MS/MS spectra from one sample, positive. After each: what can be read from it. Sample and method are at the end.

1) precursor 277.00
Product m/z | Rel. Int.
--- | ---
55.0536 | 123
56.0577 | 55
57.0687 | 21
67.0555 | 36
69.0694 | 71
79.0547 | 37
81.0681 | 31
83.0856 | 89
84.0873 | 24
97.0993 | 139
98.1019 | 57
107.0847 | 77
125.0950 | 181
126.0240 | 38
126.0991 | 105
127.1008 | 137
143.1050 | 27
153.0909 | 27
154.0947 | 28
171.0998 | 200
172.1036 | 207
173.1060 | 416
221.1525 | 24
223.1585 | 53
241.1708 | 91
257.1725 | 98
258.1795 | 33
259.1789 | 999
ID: Likely inorganic or metal-containing ion. A better scan would help confirm this. Retention time: 636 s.

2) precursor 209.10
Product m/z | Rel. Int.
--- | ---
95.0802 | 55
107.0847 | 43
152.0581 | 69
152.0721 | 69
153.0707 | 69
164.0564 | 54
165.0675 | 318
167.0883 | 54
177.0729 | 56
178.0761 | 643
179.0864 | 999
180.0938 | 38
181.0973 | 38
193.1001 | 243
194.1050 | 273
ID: Likely inorganic or metal-containing ion. A better scan would help confirm this. Retention time: 637 s.

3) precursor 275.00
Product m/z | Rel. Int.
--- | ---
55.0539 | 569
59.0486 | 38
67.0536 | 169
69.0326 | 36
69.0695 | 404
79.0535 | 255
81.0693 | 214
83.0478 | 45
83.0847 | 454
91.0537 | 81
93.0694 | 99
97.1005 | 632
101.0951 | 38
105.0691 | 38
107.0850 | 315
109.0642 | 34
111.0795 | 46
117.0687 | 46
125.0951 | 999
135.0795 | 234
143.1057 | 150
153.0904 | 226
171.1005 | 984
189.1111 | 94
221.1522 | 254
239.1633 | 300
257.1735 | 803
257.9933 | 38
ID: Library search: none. Formula: undetermined. By mass alone: 69.0695 C5H9+, 55.0539 C4H7+. Retention time: 637 s.

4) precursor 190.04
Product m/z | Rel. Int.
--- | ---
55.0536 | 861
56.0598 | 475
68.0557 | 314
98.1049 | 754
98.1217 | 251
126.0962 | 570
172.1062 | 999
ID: Likely inorganic or metal-containing ion. A better scan would help confirm this. Retention time: 638 s.

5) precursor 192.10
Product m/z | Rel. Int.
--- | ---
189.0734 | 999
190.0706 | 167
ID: Likely inorganic or metal-containing ion. A better scan would help confirm this. Retention time: 638 s.

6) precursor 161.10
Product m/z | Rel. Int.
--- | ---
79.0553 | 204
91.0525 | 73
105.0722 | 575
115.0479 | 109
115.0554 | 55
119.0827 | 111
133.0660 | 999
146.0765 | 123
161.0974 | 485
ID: Likely inorganic or metal-containing ion. A better scan would help confirm this. Retention time: 638 s.

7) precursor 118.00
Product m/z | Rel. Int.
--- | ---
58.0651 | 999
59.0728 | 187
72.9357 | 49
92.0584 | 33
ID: Likely inorganic or metal-containing ion. A better scan would help confirm this. Retention time: 639 s.

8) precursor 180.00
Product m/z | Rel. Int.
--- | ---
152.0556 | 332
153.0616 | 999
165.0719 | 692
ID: Likely inorganic or metal-containing ion. A better scan would help confirm this. Retention time: 639 s.

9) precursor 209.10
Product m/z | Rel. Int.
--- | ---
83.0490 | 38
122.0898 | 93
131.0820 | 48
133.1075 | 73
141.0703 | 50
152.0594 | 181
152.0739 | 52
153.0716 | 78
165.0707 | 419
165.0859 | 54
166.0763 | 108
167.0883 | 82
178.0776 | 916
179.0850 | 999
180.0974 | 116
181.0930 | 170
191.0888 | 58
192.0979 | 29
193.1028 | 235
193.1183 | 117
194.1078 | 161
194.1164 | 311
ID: Likely inorganic or metal-containing ion. A better scan would help confirm this. Retention time: 639 s.

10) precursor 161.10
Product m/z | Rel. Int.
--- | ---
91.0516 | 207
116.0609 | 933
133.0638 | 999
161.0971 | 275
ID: Likely inorganic or metal-containing ion. A better scan would help confirm this. Retention time: 641 s.

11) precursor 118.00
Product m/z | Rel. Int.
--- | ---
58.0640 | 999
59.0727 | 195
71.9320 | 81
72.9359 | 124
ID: Likely inorganic or metal-containing ion. A better scan would help confirm this. Retention time: 641 s.

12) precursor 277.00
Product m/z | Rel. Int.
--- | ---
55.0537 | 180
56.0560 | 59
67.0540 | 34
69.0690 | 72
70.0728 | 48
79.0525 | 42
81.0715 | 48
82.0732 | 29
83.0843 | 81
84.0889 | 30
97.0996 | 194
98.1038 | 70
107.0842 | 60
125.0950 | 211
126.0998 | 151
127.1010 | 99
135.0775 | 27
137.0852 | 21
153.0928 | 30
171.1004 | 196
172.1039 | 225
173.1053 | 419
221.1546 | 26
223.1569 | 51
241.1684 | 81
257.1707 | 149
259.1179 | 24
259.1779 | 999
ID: Likely inorganic or metal-containing ion. A better scan would help confirm this. Retention time: 641 s.

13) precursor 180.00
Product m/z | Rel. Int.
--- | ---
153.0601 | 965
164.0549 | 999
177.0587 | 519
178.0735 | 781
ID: Likely inorganic or metal-containing ion. A better scan would help confirm this. Retention time: 642 s.

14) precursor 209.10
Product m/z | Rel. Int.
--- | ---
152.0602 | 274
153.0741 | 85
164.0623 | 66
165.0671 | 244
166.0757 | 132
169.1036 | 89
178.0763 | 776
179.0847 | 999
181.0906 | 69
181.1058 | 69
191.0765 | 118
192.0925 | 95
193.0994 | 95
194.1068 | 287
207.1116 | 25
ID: Likely inorganic or metal-containing ion. A better scan would help confirm this. Retention time: 642 s.

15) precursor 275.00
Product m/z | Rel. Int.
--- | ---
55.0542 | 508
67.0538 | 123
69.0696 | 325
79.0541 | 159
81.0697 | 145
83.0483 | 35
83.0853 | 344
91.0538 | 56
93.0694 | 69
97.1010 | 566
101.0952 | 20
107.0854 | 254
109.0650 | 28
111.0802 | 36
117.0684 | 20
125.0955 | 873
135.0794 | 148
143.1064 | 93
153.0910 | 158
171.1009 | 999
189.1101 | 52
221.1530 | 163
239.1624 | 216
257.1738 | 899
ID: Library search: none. Formula: undetermined. By mass alone: 69.0696 C5H9+, 67.0538 C5H7+, 55.0542 C4H7+. Retention time: 642 s.

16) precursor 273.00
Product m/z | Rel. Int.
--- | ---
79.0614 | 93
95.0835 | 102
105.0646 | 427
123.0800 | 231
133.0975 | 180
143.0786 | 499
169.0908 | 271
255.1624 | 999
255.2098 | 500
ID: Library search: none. Formula: undetermined. Retention time: 642 s.

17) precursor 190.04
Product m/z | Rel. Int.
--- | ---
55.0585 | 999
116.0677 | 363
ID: Likely inorganic or metal-containing ion. A better scan would help confirm this. Retention time: 643 s.

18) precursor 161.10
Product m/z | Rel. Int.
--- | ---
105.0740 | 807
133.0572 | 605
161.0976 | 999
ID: Likely inorganic or metal-containing ion. A better scan would help confirm this. Retention time: 644 s.

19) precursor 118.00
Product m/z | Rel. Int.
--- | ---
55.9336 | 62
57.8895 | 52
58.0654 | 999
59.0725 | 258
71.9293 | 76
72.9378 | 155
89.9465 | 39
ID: Likely inorganic or metal-containing ion. A better scan would help confirm this. Retention time: 644 s.

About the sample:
Sample origin: Mus musculus
Instrument: ABI Sciex 5600 TripleTOF
Preparation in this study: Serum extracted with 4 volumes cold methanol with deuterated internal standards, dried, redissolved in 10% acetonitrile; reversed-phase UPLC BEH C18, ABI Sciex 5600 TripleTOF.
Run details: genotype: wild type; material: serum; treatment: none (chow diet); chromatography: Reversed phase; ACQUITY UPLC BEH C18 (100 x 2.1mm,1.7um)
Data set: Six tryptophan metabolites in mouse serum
